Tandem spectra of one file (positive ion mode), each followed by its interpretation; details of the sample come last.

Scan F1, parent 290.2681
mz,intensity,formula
56.050,7,C3H6N+
57.070,4,C4H9+
58.066,5,C3H8N+
71.086,2,C5H11+
74.060,9,C3H8NO+
86.060,2,C4H8NO+
88.076,11,C4H10NO+
95.086,2,C7H11+ loss of C9H25NO3
118.086,3,C5H12NO2+ loss of C11H24O
122.081,7,C4H12NO3+ loss of C12H24
242.248,42,C15H32NO+ loss of CH4O2
243.251,3,
272.259,2,C16H34NO2+ loss of H2O
290.268,100,C16H36NO3+ precursor
Call: Likely formula C16H35NO3 ([M+H]+, ion C16H36NO3+). Class: Organonitrogen compounds. RT = 5.1 min.
Chance of each structure for C16H35NO3 [M+H]+: N,N-bis(2-hydroxyethyl)dodecan-1-amine oxide, CCCCCCCCCCCC[N+]([O-])(CCO)CCO (49%) | none of these (51%)

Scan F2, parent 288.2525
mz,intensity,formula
87.988,4,
90.977,19,
102.055,23,C4H8NO2+ loss of C12H26O
116.071,69,C5H10NO2+ loss of C11H24O
151.075,5,
270.998,5,
288.252,100,C16H34NO3+ precursor
Call: [M+H]+ of C16H33NO3; probably 2-(dodecylamino)-3-hydroxybutanoic acid, CCCCCCCCCCCCNC(C(=O)O)C(C)O or a near isomer. Class: Carboxylic acids and derivatives. RT = 5.2 min.
Chance of each structure for C16H33NO3 [M+H]+: 2-(dodecylamino)-3-hydroxybutanoic acid, CCCCCCCCCCCCNC(C(=O)O)C(C)O (35%) | 3-[2-hydroxydodecyl(methyl)amino]propanoic acid, CCCCCCCCCCC(O)CN(C)CCC(=O)O (6%) | none of these (59%)

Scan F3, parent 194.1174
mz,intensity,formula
58.066,16,C3H8N+ loss of C8H8O2
71.952,23,
81.070,5,C6H9+ loss of C5H7NO2
111.968,12,
112.978,8,
129.979,7,
130.989,9,
133.101,3,C10H13+ loss of CH3NO2
135.044,64,C8H7O2+ loss of C3H9N
135.117,10,C10H15+ loss of CHNO2
148.977,5,
194.117,100,C11H16NO2+ precursor
Call: Likely formula C11H16NO2 ([M]+, ion C11H16NO2+). RT = 5.2 min.
Chance of each structure for C11H16NO2 [M]+: (4-carboxyphenyl)methyl-trimethylazanium, C[N+](C)(C)Cc1ccc(C(=O)O)cc1 (48%) | (3-carboxyphenyl)methyl-trimethylazanium, C[N+](C)(C)Cc1cccc(C(=O)O)c1 (3%) | none of these (49%)

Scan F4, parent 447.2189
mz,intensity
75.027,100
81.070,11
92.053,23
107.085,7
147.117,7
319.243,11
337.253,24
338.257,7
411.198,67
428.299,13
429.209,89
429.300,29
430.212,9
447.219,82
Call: Mass differences fit H2O to 429.209, 2 H2O to 411.198. Low-mass fragments fit 147.117 C11H15+, 107.085 C8H11+, 81.070 C6H9+. Candidate ion formulas, none certain: C25H35O5S+ (score 0.20, explains 65%). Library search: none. RT = 5.1 min

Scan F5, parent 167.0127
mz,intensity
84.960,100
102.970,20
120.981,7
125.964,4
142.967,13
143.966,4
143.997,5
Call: Reads as inorganic or metal-containing ion. RT = 5.0 min

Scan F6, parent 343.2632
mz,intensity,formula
67.055,8,C5H7+
80.961,7,
81.070,12,C6H9+
93.070,7,C7H9+
109.101,12,C8H13+
121.102,12,C9H13+
135.117,9,C10H15+
147.118,9,C11H15+ loss of C12H20O2
149.133,12,C11H17+ loss of C12H18O2
161.134,7,
171.901,7,
215.181,11,
233.153,10,C15H21O2+ loss of C8H14
343.264,100,C23H35O2+ precursor
Call: Ion formula probably C23H35O2+. RT = 5.4 min

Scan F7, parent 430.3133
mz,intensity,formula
75.027,100,C3H7S+
81.070,19,C6H9+
92.053,31,C3H10NS+
119.085,6,C9H11+
135.117,7,C10H15+
159.117,6,C12H15+
161.132,17,C12H17+
173.133,5,C13H17+
174.094,6,C8H16NOS+
175.148,11,C13H19+
201.162,11,
339.266,6,
382.311,5,
430.313,39,C27H44NOS+ precursor
Call: Likely formula C27H47NO3S ([M+H-2H2O]+, ion C27H44NOS+). RT = 5.3 min.
Chance of each structure for C27H47NO3S [M+H-2H2O]+: CSCCNC(=O)CCC(C)C1CCC2C3C(O)CC4CC(O)CCC4(C)C3CCC12C (24%) | CSCCNC(=O)CCC(C)C1CCC2C3CC(O)C4CC(O)CCC4(C)C3CCC12C (in silico) (11%) | CSCCNC(=O)CCC(C)C1CCC2C3CCC4CC(O)CCC4(C)C3CC(O)C12C (4%) | none of these (61%)

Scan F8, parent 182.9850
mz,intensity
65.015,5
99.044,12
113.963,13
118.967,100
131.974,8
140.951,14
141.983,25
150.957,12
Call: Reads as inorganic or metal-containing ion. RT = 5.0 min

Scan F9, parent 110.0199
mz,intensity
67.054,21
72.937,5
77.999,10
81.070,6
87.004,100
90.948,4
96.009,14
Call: Probably not a sample metabolite as such: magnesium adduct ion, MgC2H4N3O+. This scan alone may not settle the call. RT = 5.4 min

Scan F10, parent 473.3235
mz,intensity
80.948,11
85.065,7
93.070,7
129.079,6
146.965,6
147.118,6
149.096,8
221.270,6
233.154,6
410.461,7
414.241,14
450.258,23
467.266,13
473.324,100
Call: Low-mass fragments fit 149.096 C10H13O+, 93.070 C7H9+, 85.065 C5H9O+. No formula scored well. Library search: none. RT = 5.2 min

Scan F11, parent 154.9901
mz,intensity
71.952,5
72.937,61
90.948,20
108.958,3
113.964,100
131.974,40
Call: Reads as inorganic or metal-containing ion. RT = 5.4 min

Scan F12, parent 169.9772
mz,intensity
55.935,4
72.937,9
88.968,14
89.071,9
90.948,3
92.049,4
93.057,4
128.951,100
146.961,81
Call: Reads as inorganic or metal-containing ion. RT = 5.3 min

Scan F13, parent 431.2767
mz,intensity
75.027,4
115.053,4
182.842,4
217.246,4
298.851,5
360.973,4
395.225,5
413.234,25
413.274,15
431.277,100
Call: Ion formula probably C24H40NaO5+. This scan alone may not settle the call. RT = 5.1 min

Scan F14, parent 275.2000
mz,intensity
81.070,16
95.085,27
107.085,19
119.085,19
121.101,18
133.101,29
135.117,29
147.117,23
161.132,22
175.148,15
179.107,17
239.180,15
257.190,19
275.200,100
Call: Mass differences fit H2O to 257.190, 2 H2O to 239.180. Low-mass fragments fit 161.132 C12H17+, 147.117 C11H15+, 135.117 C10H15+, 133.101 C10H13+, 121.101 C9H13+, 119.085 C9H11+, 107.085 C8H11+, 95.085 C7H11+, 81.070 C6H9+. No formula scored well. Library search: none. RT = 5.1 min

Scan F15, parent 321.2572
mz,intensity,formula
81.070,6,C6H9+
95.085,5,C7H11+
107.086,3,C8H11+
109.102,4,C8H13+
119.086,2,C9H11+
133.101,2,C10H13+ loss of C14H20
159.117,10,C12H15+ loss of C12H18
173.132,6,C13H17+ loss of C11H16
185.132,5,C14H17+ loss of C10H16
199.147,2,C15H19+ loss of C9H14
211.148,7,C16H19+ loss of C8H14
225.163,7,C17H21+ loss of C7H12
265.195,6,C20H25+ loss of C4H8
321.257,100,C24H33+ precursor
Call: Ion formula probably C24H33+. This scan alone may not settle the call. RT = 5.1 min

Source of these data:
Species: Rattus
Instrument: Q Exactive
Preparation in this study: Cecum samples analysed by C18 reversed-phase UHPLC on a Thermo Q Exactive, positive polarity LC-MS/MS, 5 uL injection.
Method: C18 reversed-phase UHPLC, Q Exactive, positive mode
Material: cecum
Study: SEED - Rat Cecum
Repository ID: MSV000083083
